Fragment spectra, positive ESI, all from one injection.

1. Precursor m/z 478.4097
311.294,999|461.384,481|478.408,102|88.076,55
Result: Composition C26H56NO6+; not identified further. Some main peaks are unassigned, so the spectrum may be mixed. RT 14.3 min.

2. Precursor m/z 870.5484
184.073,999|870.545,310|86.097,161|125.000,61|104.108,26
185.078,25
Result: Best ion formula, uncertain: C46H81NO12P+. Class: Glycerophospholipids. RT 14.3 min.
Fragment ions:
86.097 C5H12N+
125.000 C2H6O4P+
870.545 C46H81NO12P+ precursor
Possible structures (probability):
CCCCCC(O)C=CC1C(=O)CC(O)C1CCCCCCC(=O)OC(COC(=O)CCCCCCCCc1oc(CCC)c(C)c1C)COP(=O)(O)OCC[N+](C)(C)C as [M+H]+ 15%
CCCCCC(O)C=CC1C(=O)CC(O)C1CCCCCCC(=O)OCC(COP(=O)(O)OCC[N+](C)(C)C)OC(=O)CCCCCCCCc1oc(CCC)c(C)c1C as [M+H]+ 8%
CCC=CCC(C=CC1C2CC(OO2)C1CC=CCCCC(=O)OC(COC(=O)CCCCCCCC=CCCCCCCCC)COP(=O)([O-])OCC[N+](C)(C)C)OO as [M+H]+ 3%
none of these 74%

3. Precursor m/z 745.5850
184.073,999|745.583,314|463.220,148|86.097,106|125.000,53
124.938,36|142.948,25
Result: Ion C41H82N2O7P+, likely [M+H]+ of C41H81N2O7P; structure open. RT 14.3 min.
Fragment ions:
86.097 C5H12N+
125.000 C2H6O4P+
745.583 C41H82N2O7P+ precursor

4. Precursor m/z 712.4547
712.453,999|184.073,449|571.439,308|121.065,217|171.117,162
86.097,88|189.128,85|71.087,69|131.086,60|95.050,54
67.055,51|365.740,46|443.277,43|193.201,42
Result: Losses from the precursor: C2H8NO4P to 571.439. Low-mass fragments fit 171.117 C13H15+, 131.086 C10H11+, 121.065 C8H9O+, 95.050 C6H7O+, 86.097 C5H12N+, 67.055 C5H7+. RT 14.3 min.

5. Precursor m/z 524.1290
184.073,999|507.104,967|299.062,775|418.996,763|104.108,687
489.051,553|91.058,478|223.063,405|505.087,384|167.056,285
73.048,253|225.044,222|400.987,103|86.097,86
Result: Losses from the precursor: NH3 to 507.104. Low-mass fragments fit 104.108 C5H14NO+, 86.097 C5H12N+. RT 14.3 min.

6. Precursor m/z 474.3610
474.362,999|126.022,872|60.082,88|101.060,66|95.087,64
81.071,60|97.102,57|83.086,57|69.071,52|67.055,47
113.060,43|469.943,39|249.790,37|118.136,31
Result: Likely the lipid FA 24:1 amide of taurine (C26H51NO4S, [M+H]+). RT 14.3 min.
Fragment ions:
60.082 C3H10N+
67.055 C5H7+
69.071 C5H9+
81.071 C6H9+
83.086 C6H11+
95.087 C7H11+
97.102 C7H13+
101.060 C5H9O2+
113.060 C6H9O2+
126.022 C2H8NO3S+
474.362 C26H52NO4S+ precursor

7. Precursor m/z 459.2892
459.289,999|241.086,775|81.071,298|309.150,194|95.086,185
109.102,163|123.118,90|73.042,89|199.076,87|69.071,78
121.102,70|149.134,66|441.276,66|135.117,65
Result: Best ion formula, uncertain: C31H39O3+. RT 14.3 min.
Fragment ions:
69.071 C5H9+
81.071 C6H9+
95.086 C7H11+
109.102 C8H13+
121.102 C9H13+
123.118 C9H15+
135.117 C10H15+
149.134 C11H17+
199.076 C13H11O2+
309.150 C20H21O3+
459.289 C31H39O3+ precursor

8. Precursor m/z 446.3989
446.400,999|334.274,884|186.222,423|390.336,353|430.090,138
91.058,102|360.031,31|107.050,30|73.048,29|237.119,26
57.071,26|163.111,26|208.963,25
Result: Ion C29H52NO2+, likely [M+H]+ of C29H51NO2; structure open. RT 14.3 min.
Fragment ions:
186.222 C12H28N+
334.274 C21H36NO2+
446.400 C29H52NO2+ precursor

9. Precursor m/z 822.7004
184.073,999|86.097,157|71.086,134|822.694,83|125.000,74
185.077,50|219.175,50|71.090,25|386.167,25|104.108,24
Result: Low-mass fragments fit 86.097 C5H12N+, 71.086 C5H11+. RT 14.3 min.

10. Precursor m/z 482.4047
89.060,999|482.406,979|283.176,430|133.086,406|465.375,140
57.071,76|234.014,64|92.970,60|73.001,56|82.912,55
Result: Ion C25H56NO7+, likely [M+NH4]+ of C25H52O7; structure open. Class: Organooxygen compounds. RT 14.4 min.
Fragment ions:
57.071 C4H9+
283.176 C12H27O7+
482.406 C25H56NO7+ precursor
Possible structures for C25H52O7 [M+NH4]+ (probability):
CCCCCCCCCCCCCOCCOCCOCCOCCOCCOCCO 28%
CCCCCCCCCCCC(C)OCCOCCOCCOCCOCCOCCO (in silico) 6%
none of these 66%

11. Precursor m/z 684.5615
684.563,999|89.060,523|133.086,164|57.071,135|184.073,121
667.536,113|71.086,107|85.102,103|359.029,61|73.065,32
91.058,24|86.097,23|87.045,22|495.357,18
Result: [M+NH4]+ of C36H74O10; a weak lead is CCCCCCCCCCCCCCCCCCOCCOCCOCCOCCOCCOCCOCCOCCOCCO or something close to it. RT 14.4 min.
Fragment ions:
57.071 C4H9+
71.086 C5H11+
73.065 C4H9O+
85.102 C6H13+
87.045 C4H7O2+
667.536 C36H75O10+
684.563 C36H78NO10+ precursor
Possible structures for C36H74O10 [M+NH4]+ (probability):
CCCCCCCCCCCCCCCCCCOCCOCCOCCOCCOCCOCCOCCOCCOCCO 51%
none of these 49%

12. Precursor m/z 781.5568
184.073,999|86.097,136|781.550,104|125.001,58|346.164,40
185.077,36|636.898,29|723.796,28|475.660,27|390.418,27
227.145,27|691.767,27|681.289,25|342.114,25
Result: Tentatively the lipid PC 36:5 (C44H78NO8P, [M+H]+). What was isolated is the M+1 isotope of that ion. RT 14.4 min.

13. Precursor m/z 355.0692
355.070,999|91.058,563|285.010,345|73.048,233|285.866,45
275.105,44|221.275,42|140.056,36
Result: Likely siloxane background ion. RT 14.4 min.

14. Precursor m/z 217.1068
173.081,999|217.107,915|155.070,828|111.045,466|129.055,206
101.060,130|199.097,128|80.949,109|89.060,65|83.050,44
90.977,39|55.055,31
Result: Tentatively Lactone G (AA-DEG), O=C1CCCCC(=O)OCCOCCO1 (C10H16O5, [M+H]+). RT 14.4 min.
Fragment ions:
83.050 C5H7O+
89.060 C4H9O2+
101.060 C5H9O2+
111.045 C6H7O2+
129.055 C6H9O3+
155.070 C8H11O3+
173.081 C8H13O4+
199.097 C10H15O4+
217.107 C10H17O5+ precursor
Possible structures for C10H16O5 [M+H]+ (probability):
Lactone G (AA-DEG), O=C1CCCCC(=O)OCCOCCO1 61%
none of these 39%

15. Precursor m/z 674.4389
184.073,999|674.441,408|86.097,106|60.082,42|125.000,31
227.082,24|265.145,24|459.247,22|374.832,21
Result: Best ion formula, uncertain: C35H65NO9P+. RT 14.4 min.
Fragment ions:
60.082 C3H10N+
86.097 C5H12N+
674.441 C35H65NO9P+ precursor

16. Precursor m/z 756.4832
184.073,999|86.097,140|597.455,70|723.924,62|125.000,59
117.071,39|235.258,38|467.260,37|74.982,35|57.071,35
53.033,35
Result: Likely the lipid PS 34:4 (C40H70NO10P, [M+H]+). RT 14.4 min.
Fragment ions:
86.097 C5H12N+
125.000 C2H6O4P+
597.455 C38H61O5+

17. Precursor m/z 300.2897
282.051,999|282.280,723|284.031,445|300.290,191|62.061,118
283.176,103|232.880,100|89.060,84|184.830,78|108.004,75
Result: Composition C18H38NO2+; not identified further. RT 14.5 min.

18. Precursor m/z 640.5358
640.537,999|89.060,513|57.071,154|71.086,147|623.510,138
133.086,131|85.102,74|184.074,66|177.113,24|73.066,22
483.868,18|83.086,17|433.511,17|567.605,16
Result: [M+NH4]+ of C34H70O9; a weak lead is CCCCCCCCCCCCCCCCCCOCCOCCOCCOCCOCCOCCOCCOCCO or something close to it. Class: Organooxygen compounds. RT 14.5 min.
Fragment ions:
57.071 C4H9+
71.086 C5H11+
73.066 C4H9O+
85.102 C6H13+
623.510 C34H71O9+
640.537 C34H74NO9+ precursor
Possible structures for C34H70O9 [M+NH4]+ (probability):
CCCCCCCCCCCCCCCCCCOCCOCCOCCOCCOCCOCCOCCOCCO 59%
none of these 41%

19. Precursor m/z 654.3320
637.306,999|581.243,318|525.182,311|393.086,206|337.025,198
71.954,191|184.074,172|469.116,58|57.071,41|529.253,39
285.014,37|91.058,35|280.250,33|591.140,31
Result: Ion C33H54NO8P2+, likely [M+NH4]+ of C33H50O8P2; structure open. RT 14.5 min.
Fragment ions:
57.071 C4H9+
337.025 C11H15O8P2+
525.182 C25H35O8P2+
581.243 C29H43O8P2+
637.306 C33H51O8P2+
Possible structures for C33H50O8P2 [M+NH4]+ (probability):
CC(C)(C)c1ccc(OP2(=O)OCC3(CO2)COP(=O)(Oc2ccc(C(C)(C)C)cc2C(C)(C)C)OC3)c(C(C)(C)C)c1 36%
none of these 64%

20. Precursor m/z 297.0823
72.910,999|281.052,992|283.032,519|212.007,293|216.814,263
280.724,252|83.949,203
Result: Best ion formula, uncertain: C12H13F3N2NaO2+. Some main peaks are unassigned, so the spectrum may be mixed. RT 14.5 min.

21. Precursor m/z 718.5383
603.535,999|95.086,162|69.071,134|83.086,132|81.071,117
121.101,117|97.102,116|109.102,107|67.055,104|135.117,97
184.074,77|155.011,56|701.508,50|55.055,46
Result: Composition C39H77NO8P+; not identified further. RT 14.5 min.

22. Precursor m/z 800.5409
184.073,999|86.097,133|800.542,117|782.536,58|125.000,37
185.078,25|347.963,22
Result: Ion C43H79NO10P+, likely [M+H]+ of C43H78NO10P; structure open. RT 14.5 min.
Fragment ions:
86.097 C5H12N+
782.536 C43H77NO9P+
800.542 C43H79NO10P+ precursor

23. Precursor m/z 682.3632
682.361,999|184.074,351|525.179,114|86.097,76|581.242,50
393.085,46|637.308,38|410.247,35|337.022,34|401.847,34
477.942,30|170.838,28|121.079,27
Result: Losses from the precursor: C2H7N to 637.308. Low-mass fragments fit 86.097 C5H12N+. RT 14.5 min.

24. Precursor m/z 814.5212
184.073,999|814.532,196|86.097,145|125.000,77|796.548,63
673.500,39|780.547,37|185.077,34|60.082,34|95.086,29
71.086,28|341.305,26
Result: Best ion formula, uncertain: C43H77NO11P+. RT 14.5 min.
Fragment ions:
86.097 C5H12N+
125.000 C2H6O4P+
814.532 C43H77NO11P+ precursor

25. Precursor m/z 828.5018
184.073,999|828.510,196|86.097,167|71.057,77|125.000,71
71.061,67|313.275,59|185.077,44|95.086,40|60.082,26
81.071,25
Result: Low-mass fragments fit 86.097 C5H12N+, 71.061 C3H7N2+. RT 14.5 min.

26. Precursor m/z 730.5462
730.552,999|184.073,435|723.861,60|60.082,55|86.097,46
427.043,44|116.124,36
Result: Low-mass fragments fit 86.097 C5H12N+, 60.082 C3H10N+. RT 14.5 min.

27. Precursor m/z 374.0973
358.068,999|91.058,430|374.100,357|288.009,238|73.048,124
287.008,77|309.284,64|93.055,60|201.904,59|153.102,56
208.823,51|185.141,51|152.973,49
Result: Formula candidates: C15H18F2N3O4S+, score 0.53. The first would be C15H17F2N3O4S as [M+H]+. Under C15H18F2N3O4S+: peaks explained: 358.068 C14H14F2N3O4S+, 93.055 C3H9O3+, 91.058 C4H11S+. RT 14.5 min.

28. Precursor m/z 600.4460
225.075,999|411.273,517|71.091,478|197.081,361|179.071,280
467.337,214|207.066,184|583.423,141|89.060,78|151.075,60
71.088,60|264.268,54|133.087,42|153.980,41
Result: Losses from the precursor: NH3 to 583.423. Low-mass fragments fit 89.060 C4H9O2+. RT 14.5 min.

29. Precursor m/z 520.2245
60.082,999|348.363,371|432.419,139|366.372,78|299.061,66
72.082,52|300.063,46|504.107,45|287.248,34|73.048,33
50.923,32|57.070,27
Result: Low-mass fragments fit 72.082 C4H10N+, 60.082 C3H10N+. RT 14.5 min.

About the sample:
Organism or sample type: Mus musculus
MS platform: Q Exactive
Method: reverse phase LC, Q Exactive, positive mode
Extract: chloroform lipid extract, 3x diluted
Genotype: wild type
Material: whole brain
Title: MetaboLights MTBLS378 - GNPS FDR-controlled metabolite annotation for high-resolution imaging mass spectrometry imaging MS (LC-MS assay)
